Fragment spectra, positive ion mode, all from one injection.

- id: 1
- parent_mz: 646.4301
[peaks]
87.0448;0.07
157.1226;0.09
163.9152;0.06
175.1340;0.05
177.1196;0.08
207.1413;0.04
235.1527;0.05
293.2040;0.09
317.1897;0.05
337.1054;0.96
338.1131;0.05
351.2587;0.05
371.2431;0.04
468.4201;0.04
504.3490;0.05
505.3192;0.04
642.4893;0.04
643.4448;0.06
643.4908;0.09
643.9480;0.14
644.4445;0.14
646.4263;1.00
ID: Fragments with one fitting formula: 157.1226 C9H17O2+, 87.0448 C4H7O2+. Eluted at 8.6 min.

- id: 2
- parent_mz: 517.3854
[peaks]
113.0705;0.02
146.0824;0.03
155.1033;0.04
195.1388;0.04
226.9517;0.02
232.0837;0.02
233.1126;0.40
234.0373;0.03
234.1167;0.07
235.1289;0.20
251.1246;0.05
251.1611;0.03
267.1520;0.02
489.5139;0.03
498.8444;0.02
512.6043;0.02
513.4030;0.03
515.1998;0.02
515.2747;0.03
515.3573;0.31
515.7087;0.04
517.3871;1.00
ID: Ion formula C30H54NaO5+; adduct and structure open. A better scan would help confirm this. Eluted at 8.8 min.

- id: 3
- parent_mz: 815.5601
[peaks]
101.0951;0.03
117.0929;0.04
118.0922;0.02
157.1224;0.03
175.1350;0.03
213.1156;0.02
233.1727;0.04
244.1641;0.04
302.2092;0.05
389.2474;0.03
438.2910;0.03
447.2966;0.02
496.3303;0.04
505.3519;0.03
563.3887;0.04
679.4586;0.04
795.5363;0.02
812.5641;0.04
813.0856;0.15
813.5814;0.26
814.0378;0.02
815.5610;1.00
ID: Fragments with one fitting formula: 157.1224 C9H17O2+. Eluted at 8.7 min.

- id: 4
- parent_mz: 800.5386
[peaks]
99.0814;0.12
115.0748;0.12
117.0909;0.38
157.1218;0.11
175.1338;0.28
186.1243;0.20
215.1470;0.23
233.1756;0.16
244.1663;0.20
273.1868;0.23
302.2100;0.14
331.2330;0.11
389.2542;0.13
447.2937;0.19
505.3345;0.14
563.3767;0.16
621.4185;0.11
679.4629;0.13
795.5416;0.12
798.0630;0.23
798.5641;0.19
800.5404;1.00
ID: Ion formula probably C43H79NO10P+. A better scan would help confirm this. Eluted at 8.8 min.

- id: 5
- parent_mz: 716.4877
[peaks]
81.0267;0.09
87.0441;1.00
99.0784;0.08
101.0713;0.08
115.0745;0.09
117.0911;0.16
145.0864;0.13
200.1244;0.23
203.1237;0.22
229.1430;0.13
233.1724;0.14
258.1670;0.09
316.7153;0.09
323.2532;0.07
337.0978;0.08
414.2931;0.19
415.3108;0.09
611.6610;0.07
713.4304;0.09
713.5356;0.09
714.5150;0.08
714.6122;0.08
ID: Fragments with one fitting formula: 145.0864 C7H13O3+, 117.0911 C6H13O2+, 87.0441 C4H7O2+. Eluted at 8.6 min.

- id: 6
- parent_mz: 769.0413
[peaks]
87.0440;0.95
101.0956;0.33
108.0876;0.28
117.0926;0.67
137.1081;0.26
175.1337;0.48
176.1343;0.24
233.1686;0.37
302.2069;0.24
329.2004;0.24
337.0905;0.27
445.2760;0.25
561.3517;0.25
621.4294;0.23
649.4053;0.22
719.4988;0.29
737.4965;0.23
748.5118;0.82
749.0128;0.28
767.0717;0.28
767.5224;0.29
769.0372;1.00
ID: Fragments with one fitting formula: 137.1081 C8H13N2+, 87.0440 C4H7O2+. Eluted at 8.7 min.

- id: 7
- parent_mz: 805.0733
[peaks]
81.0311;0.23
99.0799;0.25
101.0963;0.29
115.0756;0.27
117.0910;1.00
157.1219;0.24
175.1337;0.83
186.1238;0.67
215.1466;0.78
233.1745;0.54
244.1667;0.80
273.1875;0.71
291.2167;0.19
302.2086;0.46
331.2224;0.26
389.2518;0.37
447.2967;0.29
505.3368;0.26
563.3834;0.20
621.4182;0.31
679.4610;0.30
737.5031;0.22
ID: Fragments with one fitting formula: 117.0910 C6H13O2+, 115.0756 C6H11O2+, 101.0963 C6H13O+. Eluted at 8.7 min.

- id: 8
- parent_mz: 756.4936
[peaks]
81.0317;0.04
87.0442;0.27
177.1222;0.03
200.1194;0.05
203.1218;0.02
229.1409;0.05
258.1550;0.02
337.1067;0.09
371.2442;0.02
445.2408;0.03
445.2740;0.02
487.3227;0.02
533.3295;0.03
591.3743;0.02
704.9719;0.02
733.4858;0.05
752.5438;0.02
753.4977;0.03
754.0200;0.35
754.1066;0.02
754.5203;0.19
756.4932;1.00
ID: Ion formula probably C40H70NO12+. A better scan would help confirm this. Eluted at 8.7 min.

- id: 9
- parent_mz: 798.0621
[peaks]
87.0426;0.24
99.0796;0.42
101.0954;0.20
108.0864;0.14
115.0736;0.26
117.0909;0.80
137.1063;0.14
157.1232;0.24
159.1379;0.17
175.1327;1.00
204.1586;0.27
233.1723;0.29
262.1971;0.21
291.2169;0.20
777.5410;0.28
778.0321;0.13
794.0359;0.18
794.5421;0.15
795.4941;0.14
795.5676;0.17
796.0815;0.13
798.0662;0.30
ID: Fragments with one fitting formula: 159.1379 C9H19O2+, 137.1063 C8H13N2+. Eluted at 8.8 min.

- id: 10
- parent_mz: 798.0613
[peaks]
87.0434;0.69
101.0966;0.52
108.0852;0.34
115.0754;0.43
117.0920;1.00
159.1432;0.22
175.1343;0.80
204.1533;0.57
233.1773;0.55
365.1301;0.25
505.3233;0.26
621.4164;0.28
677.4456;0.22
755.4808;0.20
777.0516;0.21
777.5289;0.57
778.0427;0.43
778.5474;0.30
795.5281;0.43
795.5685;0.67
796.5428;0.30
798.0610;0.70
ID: Fragments with one fitting formula: 115.0754 C6H11O2+, 101.0966 C6H13O+, 87.0434 C4H7O2+. Eluted at 8.8 min.

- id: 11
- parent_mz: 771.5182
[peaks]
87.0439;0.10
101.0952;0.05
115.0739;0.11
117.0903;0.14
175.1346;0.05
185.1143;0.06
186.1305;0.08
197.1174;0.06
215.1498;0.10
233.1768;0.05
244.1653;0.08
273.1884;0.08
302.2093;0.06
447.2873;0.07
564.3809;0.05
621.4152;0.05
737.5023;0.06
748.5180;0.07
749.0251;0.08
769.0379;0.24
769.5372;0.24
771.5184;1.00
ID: Fragments with one fitting formula: 87.0439 C4H7O2+. Eluted at 8.7 min.

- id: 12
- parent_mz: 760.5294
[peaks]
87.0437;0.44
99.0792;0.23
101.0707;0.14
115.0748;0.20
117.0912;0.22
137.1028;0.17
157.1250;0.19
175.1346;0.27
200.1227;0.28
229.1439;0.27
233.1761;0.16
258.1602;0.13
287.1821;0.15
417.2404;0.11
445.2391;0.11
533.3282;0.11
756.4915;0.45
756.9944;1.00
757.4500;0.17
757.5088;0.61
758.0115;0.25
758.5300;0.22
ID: Fragments with one fitting formula: 117.0912 C6H13O2+, 101.0707 C4H9N2O+, 87.0437 C4H7O2+. Eluted at 8.7 min.

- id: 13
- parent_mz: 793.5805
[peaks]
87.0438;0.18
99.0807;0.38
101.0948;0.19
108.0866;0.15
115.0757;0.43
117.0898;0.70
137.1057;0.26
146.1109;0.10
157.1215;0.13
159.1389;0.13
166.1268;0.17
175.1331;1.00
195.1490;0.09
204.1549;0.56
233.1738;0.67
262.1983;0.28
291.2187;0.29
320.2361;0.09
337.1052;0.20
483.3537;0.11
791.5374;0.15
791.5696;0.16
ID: Fragments with one fitting formula: 115.0757 C6H11O2+, 99.0807 C6H11O+, 87.0438 C4H7O2+. Eluted at 8.8 min.

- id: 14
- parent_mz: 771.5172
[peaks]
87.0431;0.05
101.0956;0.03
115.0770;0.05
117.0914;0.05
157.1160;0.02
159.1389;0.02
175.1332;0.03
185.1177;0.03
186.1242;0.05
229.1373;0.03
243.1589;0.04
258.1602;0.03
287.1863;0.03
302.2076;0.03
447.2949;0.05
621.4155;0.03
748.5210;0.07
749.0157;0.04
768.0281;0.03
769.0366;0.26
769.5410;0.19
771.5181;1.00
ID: Fragments with one fitting formula: 117.0914 C6H13O2+, 87.0431 C4H7O2+. Eluted at 8.7 min.

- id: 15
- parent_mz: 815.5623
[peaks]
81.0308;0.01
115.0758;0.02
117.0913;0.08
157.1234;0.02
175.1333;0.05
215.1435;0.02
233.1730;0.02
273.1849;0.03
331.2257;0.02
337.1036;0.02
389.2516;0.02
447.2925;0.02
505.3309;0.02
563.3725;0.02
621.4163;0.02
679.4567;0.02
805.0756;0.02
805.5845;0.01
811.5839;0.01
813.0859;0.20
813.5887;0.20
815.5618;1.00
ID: Ion formula probably C42H82NNaO10P+. What was isolated is the M+1 isotope of that ion. Eluted at 8.7 min.

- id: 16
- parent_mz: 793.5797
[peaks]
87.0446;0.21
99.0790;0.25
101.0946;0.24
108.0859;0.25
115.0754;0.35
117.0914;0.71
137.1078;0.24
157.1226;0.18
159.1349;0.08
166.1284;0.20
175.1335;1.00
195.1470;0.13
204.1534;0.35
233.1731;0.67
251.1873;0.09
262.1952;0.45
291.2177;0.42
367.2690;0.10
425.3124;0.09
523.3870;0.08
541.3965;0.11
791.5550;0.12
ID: Fragments with one fitting formula: 137.1078 C8H13N2+, 117.0914 C6H13O2+, 115.0754 C6H11O2+. Eluted at 8.8 min.

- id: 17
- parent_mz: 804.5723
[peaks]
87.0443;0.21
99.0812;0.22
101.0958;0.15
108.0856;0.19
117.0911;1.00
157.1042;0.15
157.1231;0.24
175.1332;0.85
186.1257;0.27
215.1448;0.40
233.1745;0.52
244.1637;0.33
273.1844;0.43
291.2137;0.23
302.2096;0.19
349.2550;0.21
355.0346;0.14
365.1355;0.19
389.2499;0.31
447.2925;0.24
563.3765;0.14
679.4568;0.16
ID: Fragments with one fitting formula: 117.0911 C6H13O2+, 99.0812 C6H11O+, 87.0443 C4H7O2+. Eluted at 8.7 min.

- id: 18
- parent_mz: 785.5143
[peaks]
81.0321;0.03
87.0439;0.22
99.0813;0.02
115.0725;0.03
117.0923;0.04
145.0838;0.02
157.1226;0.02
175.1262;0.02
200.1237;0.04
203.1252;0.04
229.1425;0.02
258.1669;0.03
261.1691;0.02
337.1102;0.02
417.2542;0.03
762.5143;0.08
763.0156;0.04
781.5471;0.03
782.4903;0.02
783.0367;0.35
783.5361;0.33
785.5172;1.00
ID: Fragments with one fitting formula: 157.1226 C9H17O2+, 87.0439 C4H7O2+. Eluted at 8.9 min.

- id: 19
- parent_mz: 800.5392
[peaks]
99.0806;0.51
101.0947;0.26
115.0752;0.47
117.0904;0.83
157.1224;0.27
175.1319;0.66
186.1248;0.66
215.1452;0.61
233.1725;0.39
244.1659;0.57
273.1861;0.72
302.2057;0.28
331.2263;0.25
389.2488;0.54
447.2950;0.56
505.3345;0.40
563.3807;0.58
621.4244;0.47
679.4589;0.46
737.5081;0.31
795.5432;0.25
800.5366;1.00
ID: Fragments with one fitting formula: 157.1224 C9H17O2+, 99.0806 C6H11O+. Eluted at 8.8 min.

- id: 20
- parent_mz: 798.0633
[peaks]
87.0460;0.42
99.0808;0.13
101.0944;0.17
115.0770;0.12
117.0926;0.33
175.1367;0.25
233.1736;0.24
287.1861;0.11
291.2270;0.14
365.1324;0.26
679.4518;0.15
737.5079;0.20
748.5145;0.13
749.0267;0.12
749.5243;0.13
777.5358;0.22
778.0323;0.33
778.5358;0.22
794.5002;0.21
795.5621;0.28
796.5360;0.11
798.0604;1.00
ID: Fragments with one fitting formula: 99.0808 C6H11O+. Eluted at 8.9 min.

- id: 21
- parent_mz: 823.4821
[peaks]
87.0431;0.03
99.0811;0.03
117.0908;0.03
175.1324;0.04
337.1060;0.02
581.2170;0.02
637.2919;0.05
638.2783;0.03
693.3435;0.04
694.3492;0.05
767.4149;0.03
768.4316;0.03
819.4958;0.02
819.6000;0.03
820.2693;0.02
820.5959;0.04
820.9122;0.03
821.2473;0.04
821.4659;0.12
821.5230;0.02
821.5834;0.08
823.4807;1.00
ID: Ion formula probably C42H72NaO14+. Eluted at 8.7 min.

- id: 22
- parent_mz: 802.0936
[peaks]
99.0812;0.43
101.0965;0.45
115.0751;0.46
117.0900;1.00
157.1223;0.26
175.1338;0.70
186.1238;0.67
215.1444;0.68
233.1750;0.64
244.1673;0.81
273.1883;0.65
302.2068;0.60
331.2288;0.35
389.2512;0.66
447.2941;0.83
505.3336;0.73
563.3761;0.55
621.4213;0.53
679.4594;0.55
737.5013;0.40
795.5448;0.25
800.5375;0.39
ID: Fragments with one fitting formula: 157.1223 C9H17O2+, 101.0965 C6H13O+, 99.0812 C6H11O+. Eluted at 8.8 min.

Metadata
Species: Homo sapiens
Acquired on: maXis
Study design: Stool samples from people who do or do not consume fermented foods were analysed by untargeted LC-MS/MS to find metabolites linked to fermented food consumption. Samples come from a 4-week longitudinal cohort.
Material: feces
Data set: Danone fermentation study
Keywords: fecal, fermentation, fermented foods
MassIVE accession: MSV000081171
